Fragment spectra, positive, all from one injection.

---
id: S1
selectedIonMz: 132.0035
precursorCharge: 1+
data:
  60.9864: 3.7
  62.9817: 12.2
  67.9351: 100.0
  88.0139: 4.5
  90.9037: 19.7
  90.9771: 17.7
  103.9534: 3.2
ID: Likely inorganic or metal-containing ion. Estimated probability 0.80.

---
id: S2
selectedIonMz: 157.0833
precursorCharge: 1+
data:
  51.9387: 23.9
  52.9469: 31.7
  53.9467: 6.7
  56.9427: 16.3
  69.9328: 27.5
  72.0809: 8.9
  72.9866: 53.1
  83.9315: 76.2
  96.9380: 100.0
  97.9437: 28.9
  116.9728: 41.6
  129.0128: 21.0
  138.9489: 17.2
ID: Likely inorganic or metal-containing ion. Estimated probability 0.80.

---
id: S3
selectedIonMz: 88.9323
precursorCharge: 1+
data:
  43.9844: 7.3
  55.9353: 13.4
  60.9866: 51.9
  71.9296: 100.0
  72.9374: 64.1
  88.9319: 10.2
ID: Likely inorganic or metal-containing ion. Estimated probability 0.80.

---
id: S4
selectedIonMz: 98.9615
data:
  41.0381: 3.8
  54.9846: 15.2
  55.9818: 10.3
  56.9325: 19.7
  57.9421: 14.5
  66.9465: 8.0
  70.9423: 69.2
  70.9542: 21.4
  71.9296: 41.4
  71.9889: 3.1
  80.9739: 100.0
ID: Likely inorganic or metal-containing ion. Estimated probability 0.80.

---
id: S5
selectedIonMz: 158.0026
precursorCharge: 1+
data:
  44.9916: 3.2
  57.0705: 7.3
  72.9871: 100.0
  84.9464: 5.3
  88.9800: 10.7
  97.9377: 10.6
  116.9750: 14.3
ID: Likely inorganic or metal-containing ion. Estimated probability 0.80.

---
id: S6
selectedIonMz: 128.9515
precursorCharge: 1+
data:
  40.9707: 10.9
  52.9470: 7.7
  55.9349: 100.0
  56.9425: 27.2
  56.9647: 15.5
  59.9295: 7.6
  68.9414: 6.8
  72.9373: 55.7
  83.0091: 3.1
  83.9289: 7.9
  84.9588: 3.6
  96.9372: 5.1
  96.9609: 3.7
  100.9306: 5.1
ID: Likely inorganic or metal-containing ion. Estimated probability 0.80.

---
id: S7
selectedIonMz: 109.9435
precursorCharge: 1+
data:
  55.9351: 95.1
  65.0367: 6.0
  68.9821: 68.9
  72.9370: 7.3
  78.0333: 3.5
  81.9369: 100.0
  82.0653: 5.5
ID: Likely inorganic or metal-containing ion. Estimated probability 0.80.

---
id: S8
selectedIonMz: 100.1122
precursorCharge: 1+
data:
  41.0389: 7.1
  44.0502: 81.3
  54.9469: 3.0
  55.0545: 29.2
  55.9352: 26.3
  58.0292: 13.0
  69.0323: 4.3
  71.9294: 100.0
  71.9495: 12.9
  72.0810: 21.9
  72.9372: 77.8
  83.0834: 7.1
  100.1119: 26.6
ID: C6H14N+; most likely C6H13N as [M+H]+. No structure assigned. Much of the strong signal is not assigned to this ion.

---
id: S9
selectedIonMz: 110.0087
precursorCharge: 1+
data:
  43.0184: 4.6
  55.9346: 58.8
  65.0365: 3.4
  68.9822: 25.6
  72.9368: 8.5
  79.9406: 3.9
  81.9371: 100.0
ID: Likely inorganic or metal-containing ion. Estimated probability 0.80.

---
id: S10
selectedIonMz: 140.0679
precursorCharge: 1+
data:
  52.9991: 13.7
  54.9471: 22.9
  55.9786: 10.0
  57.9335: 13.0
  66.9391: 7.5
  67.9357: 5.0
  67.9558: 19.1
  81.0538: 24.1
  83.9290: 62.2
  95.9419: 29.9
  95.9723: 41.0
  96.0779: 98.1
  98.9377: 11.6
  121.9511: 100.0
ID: Best ion formula, uncertain: C5H11NNaO2+. The call may need more than this one scan. Much of the strong signal is not assigned to this ion.

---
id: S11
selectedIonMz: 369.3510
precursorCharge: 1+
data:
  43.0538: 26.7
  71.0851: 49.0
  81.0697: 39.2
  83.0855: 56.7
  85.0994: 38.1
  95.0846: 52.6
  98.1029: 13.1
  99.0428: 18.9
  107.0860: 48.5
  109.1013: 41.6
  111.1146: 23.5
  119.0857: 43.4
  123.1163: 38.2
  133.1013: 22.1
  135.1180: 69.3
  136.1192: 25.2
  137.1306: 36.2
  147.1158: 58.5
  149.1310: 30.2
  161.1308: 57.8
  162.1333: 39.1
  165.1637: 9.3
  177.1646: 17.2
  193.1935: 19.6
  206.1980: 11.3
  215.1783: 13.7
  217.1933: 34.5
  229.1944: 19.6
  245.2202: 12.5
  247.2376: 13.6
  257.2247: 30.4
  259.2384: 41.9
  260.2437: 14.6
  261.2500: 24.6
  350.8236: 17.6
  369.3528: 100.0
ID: Composition C27H45+; not identified further. Estimated probability 1.00.
Peak assignments: 369.3528 = precursor; 257.2247 = C19H29+; 229.1944 = C17H25+; 217.1933 = C16H25+; 215.1783 = C16H23+; 193.1935 = C14H25+; 165.1637 = C12H21+; 147.1158 = C11H15+; 133.1013 = C10H13+; 123.1163 = C9H15+; 119.0857 = C9H11+; 109.1013 = C8H13+; 107.0860 = C8H11+; 95.0846 = C7H11+; 83.0855 = C6H11+; 81.0697 = C6H9+; 71.0851 = C5H11+; 43.0538 = C3H7+

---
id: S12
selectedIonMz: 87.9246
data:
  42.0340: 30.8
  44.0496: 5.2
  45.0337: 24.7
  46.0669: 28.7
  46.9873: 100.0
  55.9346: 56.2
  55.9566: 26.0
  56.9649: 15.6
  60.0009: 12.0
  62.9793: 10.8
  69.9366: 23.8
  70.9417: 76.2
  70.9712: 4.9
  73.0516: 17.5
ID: Likely inorganic or metal-containing ion. Estimated probability 0.80.

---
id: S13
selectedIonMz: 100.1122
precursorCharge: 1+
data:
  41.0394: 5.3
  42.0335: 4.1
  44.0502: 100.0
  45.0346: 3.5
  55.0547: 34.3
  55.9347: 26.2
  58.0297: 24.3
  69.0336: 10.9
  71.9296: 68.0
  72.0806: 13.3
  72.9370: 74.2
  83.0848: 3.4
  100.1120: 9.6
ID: C6H14N+; most likely C6H13N as [M+H]+. No structure assigned. Much of the strong signal is not assigned to this ion.

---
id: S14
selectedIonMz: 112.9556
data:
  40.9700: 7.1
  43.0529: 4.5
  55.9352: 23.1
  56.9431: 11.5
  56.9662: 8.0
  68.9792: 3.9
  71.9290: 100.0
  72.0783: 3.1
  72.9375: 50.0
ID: Likely inorganic or metal-containing ion. Estimated probability 0.80.

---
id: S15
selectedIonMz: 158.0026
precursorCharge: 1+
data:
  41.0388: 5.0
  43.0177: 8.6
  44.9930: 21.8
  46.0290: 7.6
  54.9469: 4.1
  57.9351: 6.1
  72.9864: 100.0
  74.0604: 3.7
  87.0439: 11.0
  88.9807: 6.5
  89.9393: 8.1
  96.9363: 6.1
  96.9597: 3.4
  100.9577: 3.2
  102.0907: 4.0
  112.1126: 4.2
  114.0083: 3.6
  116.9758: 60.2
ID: Likely inorganic or metal-containing ion. Estimated probability 0.80.

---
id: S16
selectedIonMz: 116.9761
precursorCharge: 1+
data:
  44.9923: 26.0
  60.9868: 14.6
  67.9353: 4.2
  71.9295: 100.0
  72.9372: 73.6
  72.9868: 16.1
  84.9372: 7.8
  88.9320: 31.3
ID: Likely inorganic or metal-containing ion. Estimated probability 0.80.

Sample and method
Species: Homo sapiens
Acquired on: 6545 Q-TOF LC/MS
Data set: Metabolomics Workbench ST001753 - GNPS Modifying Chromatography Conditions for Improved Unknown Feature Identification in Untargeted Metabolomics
